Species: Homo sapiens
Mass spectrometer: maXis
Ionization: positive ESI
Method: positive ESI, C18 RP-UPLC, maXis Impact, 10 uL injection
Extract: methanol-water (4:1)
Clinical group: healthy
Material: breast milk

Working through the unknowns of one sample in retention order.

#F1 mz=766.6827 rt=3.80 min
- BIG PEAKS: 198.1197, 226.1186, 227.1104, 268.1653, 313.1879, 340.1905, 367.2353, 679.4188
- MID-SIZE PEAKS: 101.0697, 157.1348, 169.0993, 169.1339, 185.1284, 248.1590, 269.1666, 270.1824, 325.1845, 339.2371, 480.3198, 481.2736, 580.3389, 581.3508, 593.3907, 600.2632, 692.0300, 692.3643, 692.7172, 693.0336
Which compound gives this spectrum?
Low-mass fragments fit 169.1339 C9H17N2O+. No formula scored well. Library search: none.

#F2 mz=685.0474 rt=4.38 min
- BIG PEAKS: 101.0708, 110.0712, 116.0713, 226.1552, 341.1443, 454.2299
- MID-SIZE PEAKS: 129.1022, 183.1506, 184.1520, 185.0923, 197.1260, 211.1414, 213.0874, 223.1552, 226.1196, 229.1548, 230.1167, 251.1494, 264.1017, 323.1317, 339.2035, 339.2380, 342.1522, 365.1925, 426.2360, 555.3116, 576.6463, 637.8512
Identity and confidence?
Low-mass fragments fit 129.1022 C6H13N2O+, 116.0713 C5H10NO2+, 110.0712 C5H8N3+, 101.0708 C4H9N2O+. Commonly read as 110.0712 (histidine immonium), though other structures fit. No formula scored well. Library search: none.

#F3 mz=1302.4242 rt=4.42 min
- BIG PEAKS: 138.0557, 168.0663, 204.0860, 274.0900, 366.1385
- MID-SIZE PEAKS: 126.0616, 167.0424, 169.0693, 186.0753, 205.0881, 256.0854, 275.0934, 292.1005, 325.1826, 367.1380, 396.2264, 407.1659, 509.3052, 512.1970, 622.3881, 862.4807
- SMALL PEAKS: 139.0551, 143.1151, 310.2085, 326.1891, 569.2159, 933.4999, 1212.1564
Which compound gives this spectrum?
Low-mass fragments fit 168.0663 C8H10NO3+, 138.0557 C7H8NO2+. No formula scored well. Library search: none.

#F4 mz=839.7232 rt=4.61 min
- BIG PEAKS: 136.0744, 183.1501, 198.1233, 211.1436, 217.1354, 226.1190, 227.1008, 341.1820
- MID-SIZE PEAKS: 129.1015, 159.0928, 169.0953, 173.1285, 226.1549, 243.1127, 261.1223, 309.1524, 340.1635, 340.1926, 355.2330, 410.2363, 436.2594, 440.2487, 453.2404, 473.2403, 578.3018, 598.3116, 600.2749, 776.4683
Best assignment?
No formula scored well. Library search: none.

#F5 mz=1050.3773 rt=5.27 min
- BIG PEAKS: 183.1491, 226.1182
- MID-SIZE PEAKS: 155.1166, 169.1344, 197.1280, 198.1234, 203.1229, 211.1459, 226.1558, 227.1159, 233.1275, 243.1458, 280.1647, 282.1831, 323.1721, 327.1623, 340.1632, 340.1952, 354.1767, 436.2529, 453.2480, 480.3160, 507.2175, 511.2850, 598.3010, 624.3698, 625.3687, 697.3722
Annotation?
Low-mass fragments fit 169.1344 C9H17N2O+. No formula scored well. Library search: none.

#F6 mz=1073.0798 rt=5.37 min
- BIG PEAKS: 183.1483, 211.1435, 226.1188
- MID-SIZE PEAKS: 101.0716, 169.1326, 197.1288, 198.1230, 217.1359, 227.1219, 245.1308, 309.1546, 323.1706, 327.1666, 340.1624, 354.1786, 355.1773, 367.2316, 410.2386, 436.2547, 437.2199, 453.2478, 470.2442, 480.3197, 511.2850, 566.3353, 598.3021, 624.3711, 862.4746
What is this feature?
Low-mass fragments fit 101.0716 C4H9N2O+. No formula scored well. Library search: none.

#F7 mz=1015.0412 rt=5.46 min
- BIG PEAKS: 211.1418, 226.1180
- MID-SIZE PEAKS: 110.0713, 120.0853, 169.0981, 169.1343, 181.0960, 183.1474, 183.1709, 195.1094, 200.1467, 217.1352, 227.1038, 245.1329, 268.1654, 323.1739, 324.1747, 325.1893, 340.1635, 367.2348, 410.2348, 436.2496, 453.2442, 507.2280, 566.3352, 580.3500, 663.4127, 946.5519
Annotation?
Low-mass fragments fit 169.1343 C9H17N2O+, 169.0981 C8H13N2O2+, 110.0713 C5H8N3+. Commonly read as 110.0713 (histidine immonium), though other structures fit. No formula scored well. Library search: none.

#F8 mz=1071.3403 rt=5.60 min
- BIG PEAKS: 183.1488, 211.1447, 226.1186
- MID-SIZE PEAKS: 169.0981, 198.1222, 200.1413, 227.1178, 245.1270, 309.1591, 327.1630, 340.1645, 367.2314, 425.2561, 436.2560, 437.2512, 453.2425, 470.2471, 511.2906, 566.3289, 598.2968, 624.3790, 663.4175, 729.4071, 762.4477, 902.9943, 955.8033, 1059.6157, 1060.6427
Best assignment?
Low-mass fragments fit 169.0981 C8H13N2O2+. No formula scored well. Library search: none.

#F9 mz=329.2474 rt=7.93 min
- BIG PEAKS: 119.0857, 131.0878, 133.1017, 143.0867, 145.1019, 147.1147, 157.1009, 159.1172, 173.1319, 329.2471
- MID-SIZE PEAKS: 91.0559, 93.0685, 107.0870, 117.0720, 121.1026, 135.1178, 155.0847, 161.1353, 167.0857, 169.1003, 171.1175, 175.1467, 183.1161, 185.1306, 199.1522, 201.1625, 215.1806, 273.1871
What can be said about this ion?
Ion formula C22H33O2+; adduct and structure open. A better scan would help confirm this.
